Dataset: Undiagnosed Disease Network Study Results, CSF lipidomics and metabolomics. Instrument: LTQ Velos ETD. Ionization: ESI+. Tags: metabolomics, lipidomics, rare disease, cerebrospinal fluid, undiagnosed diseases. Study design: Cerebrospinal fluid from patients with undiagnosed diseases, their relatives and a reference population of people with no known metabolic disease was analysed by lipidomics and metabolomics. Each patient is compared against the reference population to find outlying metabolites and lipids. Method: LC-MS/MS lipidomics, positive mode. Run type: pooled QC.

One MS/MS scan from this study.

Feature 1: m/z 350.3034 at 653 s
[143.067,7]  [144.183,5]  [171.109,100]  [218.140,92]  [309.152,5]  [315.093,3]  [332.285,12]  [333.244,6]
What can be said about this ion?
Best ion formula, uncertain: C20H41NNaO2+. This ion alone may not settle the call.
